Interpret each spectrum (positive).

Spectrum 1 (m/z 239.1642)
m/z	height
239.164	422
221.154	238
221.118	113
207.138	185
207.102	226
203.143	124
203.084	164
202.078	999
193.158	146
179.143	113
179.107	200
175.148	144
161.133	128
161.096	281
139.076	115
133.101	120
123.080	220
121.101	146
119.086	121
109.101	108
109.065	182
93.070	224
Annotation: Ion formula C14H23O3+; adduct and structure open. tR 480 s.
Peak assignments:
  m/z 239.164 precursor
  m/z 221.154 C14H21O2+ loss of H2O
  m/z 207.138 C13H19O2+ loss of CH4O
  m/z 203.143 C14H19O+ loss of 2 H2O
  m/z 193.158 C13H21O+ loss of CH2O2
  m/z 179.143 C12H19O+ loss of C2H4O2
  m/z 179.107 C11H15O2+ loss of C3H8O
  m/z 175.148 C13H19+ loss of CH2O2 + H2O
  m/z 161.133 C12H17+ loss of C2H6O3
  m/z 161.096 C11H13O+ loss of C3H10O2
  m/z 139.076 C8H11O2+
  m/z 133.101 C10H13+
  m/z 119.086 C9H11+
  m/z 109.101 C8H13+
  m/z 109.065 C7H9O+
  m/z 93.070 C7H9+

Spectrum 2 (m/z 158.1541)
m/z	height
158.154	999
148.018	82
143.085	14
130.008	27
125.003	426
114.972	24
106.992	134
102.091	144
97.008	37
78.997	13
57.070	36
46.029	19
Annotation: Likely formula C9H19NO ([M+H]+, ion C9H20NO+). tR 481 s.

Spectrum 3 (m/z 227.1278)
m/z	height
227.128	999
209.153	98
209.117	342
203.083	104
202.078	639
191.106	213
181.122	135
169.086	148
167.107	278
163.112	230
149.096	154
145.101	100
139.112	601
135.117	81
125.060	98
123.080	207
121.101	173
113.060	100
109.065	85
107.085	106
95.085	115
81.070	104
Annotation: Ion formula C12H19O4+; adduct and structure open. tR 482 s.
Peak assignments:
  m/z 227.128 precursor
  m/z 209.117 C12H17O3+ loss of H2O
  m/z 191.106 C12H15O2+ loss of 2 H2O
  m/z 181.122 C11H17O2+ loss of CH2O2
  m/z 169.086 C9H13O3+ loss of C3H6O
  m/z 167.107 C10H15O2+ loss of C2H4O2
  m/z 163.112 C11H15O+ loss of CH2O2 + H2O
  m/z 149.096 C10H13O+ loss of C2H6O3
  m/z 145.101 C11H13+ loss of CH6O4
  m/z 139.112 C9H15O+ loss of C3H4O3
  m/z 135.117 C10H15+ loss of C2H4O4
  m/z 125.060 C7H9O2+
  m/z 113.060 C6H9O2+
  m/z 109.065 C7H9O+
  m/z 107.085 C8H11+
  m/z 95.085 C7H11+
  m/z 81.070 C6H9+

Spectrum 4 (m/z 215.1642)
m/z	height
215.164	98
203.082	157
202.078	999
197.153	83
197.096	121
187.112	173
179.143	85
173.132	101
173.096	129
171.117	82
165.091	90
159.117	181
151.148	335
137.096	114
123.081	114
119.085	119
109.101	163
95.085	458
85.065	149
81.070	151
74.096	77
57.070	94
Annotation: Likely formula C12H22O3 ([M+H]+, ion C12H23O3+). tR 483 s.

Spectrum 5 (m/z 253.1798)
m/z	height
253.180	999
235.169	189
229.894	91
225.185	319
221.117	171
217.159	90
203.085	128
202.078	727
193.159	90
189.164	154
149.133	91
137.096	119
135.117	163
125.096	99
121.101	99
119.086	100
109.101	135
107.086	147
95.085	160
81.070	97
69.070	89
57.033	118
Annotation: Likely formula C15H24O3 ([M+H]+, ion C15H25O3+). tR 484 s.
Peak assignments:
  m/z 253.180 precursor
  m/z 235.169 C15H23O2+ loss of H2O
  m/z 225.185 C14H25O2+ loss of CO
  m/z 217.159 C15H21O+ loss of 2 H2O
  m/z 193.159 C13H21O+ loss of C2H4O2
  m/z 189.164 C14H21+ loss of CH2O2 + H2O
  m/z 149.133 C11H17+
  m/z 137.096 C9H13O+
  m/z 135.117 C10H15+
  m/z 125.096 C8H13O+
  m/z 119.086 C9H11+
  m/z 109.101 C8H13+
  m/z 107.086 C8H11+
  m/z 95.085 C7H11+
  m/z 81.070 C6H9+
  m/z 69.070 C5H9+
  m/z 57.033 C3H5O+

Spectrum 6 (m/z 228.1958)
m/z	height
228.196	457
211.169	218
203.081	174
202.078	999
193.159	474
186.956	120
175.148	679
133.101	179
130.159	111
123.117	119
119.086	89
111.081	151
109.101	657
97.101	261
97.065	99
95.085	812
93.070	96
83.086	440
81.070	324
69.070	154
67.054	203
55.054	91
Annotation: Likely formula C13H25NO2 ([M+H]+, ion C13H26NO2+). tR 485 s.
Peak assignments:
  m/z 228.196 precursor
  m/z 211.169 C13H23O2+ loss of NH3
  m/z 193.159 C13H21O+ loss of H2O + NH3
  m/z 175.148 C13H19+ loss of 2 H2O + NH3
  m/z 133.101 C10H13+ loss of C3H13NO2
  m/z 130.159 C8H20N+ loss of C5H6O2
  m/z 123.117 C9H15+
  m/z 119.086 C9H11+
  m/z 111.081 C7H11O+
  m/z 109.101 C8H13+
  m/z 97.101 C7H13+
  m/z 97.065 C6H9O+
  m/z 95.085 C7H11+
  m/z 93.070 C7H9+
  m/z 83.086 C6H11+
  m/z 81.070 C6H9+
  m/z 69.070 C5H9+
  m/z 67.054 C5H7+
  m/z 55.054 C4H7+

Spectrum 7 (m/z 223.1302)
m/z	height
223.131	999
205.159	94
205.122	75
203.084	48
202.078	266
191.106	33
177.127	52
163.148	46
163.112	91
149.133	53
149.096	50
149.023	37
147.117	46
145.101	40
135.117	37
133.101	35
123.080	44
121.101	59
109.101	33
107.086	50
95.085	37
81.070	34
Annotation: Ion formula C11H20NaO3+; adduct and structure open. This ion alone may not settle the call. tR 487 s.

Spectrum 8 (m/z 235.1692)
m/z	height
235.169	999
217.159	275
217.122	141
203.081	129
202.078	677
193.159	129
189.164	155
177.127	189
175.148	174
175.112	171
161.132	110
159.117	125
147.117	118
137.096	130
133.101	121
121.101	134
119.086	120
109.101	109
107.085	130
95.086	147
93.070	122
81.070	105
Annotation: Ion formula C15H23O2+; adduct and structure open. tR 488 s.
Peak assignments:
  m/z 235.169 precursor
  m/z 217.159 C15H21O+ loss of H2O
  m/z 193.159 C13H21O+ loss of C2H2O
  m/z 189.164 C14H21+ loss of CH2O2
  m/z 177.127 C12H17O+ loss of C3H6O
  m/z 175.148 C13H19+ loss of C2H4O2
  m/z 175.112 C12H15O+ loss of C3H8O
  m/z 161.132 C12H17+ loss of C3H6O2
  m/z 159.117 C12H15+ loss of C3H8O2
  m/z 147.117 C11H15+ loss of C4H8O2
  m/z 137.096 C9H13O+ loss of C6H10O
  m/z 133.101 C10H13+
  m/z 119.086 C9H11+
  m/z 109.101 C8H13+
  m/z 107.085 C8H11+
  m/z 95.086 C7H11+
  m/z 93.070 C7H9+
  m/z 81.070 C6H9+

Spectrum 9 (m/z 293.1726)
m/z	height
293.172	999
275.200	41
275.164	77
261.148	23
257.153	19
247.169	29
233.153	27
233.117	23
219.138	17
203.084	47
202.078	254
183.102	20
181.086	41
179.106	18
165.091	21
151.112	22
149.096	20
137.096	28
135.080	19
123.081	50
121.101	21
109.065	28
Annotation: Ion formula probably C15H26NaO4+. This ion alone may not settle the call. tR 489 s.

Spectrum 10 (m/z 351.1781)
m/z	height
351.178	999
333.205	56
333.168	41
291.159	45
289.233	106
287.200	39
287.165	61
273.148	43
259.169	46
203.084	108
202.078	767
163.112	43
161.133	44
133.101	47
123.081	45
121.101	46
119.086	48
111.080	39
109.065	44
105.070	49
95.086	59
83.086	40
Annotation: Ion formula probably C17H28NaO6+. This spectrum alone may not be enough to confirm it. tR 489 s.

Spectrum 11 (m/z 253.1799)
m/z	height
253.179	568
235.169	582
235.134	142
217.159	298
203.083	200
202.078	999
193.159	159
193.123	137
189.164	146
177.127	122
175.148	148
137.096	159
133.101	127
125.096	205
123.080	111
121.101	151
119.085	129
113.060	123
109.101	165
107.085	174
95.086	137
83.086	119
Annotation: Likely formula C15H24O3 ([M+H]+, ion C15H25O3+). tR 490 s.
Peak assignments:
  m/z 253.179 precursor
  m/z 235.169 C15H23O2+ loss of H2O
  m/z 217.159 C15H21O+ loss of 2 H2O
  m/z 193.159 C13H21O+ loss of C2H4O2
  m/z 193.123 C12H17O2+ loss of C3H8O
  m/z 189.164 C14H21+ loss of CH2O2 + H2O
  m/z 177.127 C12H17O+ loss of C3H8O2
  m/z 175.148 C13H19+ loss of C2H6O3
  m/z 137.096 C9H13O+
  m/z 133.101 C10H13+
  m/z 125.096 C8H13O+
  m/z 119.085 C9H11+
  m/z 113.060 C6H9O2+
  m/z 109.101 C8H13+
  m/z 107.085 C8H11+
  m/z 95.086 C7H11+
  m/z 83.086 C6H11+

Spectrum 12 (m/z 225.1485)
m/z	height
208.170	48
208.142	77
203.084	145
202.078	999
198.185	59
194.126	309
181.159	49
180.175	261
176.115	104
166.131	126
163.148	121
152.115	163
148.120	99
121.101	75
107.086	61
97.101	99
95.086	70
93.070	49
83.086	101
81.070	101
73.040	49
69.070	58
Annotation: Ion formula C13H21O3+; adduct and structure open. This scan alone may not settle the call. Much of the strong signal is not assigned to this ion. tR 490 s.

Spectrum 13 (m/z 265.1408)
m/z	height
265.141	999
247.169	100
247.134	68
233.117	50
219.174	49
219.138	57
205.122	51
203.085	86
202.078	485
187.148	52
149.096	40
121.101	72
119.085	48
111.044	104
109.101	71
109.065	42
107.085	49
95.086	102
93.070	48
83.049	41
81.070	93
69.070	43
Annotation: Fragments with one fitting formula: 111.044 C6H7O2+, 109.101 C8H13+, 109.065 C7H9O+, 107.085 C8H11+, 95.086 C7H11+, 93.070 C7H9+, 83.049 C5H7O+, 81.070 C6H9+, 69.070 C5H9+. tR 491 s.

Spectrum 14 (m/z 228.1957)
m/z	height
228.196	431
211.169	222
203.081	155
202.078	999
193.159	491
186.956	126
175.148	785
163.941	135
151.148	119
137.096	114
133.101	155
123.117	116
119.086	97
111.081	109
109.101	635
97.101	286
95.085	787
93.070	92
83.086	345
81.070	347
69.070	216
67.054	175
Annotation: Ion formula C13H26NO2+; adduct and structure open. tR 492 s.
Peak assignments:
  m/z 228.196 precursor
  m/z 211.169 C13H23O2+ loss of NH3
  m/z 193.159 C13H21O+ loss of H2O + NH3
  m/z 175.148 C13H19+ loss of 2 H2O + NH3
  m/z 151.148 C11H19+ loss of C2H7NO2
  m/z 133.101 C10H13+ loss of C3H13NO2
  m/z 123.117 C9H15+
  m/z 119.086 C9H11+
  m/z 111.081 C7H11O+
  m/z 109.101 C8H13+
  m/z 97.101 C7H13+
  m/z 95.085 C7H11+
  m/z 93.070 C7H9+
  m/z 83.086 C6H11+
  m/z 81.070 C6H9+
  m/z 69.070 C5H9+
  m/z 67.054 C5H7+

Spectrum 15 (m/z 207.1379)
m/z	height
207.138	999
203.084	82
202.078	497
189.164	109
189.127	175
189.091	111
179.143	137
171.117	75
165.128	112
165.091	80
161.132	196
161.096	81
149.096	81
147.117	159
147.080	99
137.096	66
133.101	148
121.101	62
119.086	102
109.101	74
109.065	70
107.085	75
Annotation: Ion formula C13H19O2+; adduct and structure open. tR 493 s.
Peak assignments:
  m/z 207.138 precursor
  m/z 189.127 C13H17O+ loss of H2O
  m/z 179.143 C12H19O+ loss of CO
  m/z 171.117 C13H15+ loss of 2 H2O
  m/z 165.128 C11H17O+ loss of C2H2O
  m/z 165.091 C10H13O2+ loss of C3H6
  m/z 161.132 C12H17+ loss of CH2O2
  m/z 161.096 C11H13O+ loss of C2H6O
  m/z 149.096 C10H13O+ loss of C3H6O
  m/z 147.117 C11H15+ loss of C2H4O2
  m/z 147.080 C10H11O+ loss of C3H8O
  m/z 137.096 C9H13O+ loss of C4H6O
  m/z 133.101 C10H13+ loss of C3H6O2
  m/z 119.086 C9H11+ loss of C4H8O2
  m/z 109.101 C8H13+ loss of C5H6O2
  m/z 109.065 C7H9O+ loss of C6H10O
  m/z 107.085 C8H11+

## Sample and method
Listed for the study as a whole: Synechococcus, environmental samples
Instrument: Orbitrap Exploris 480
Material: DOM extract with high algal extract (45 ug)
Method: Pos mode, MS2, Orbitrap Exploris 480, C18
Study: DOM Interlab Ring Trial LCMS - Lab 26
Tags: LCMS, DOM, Algal, Interlab
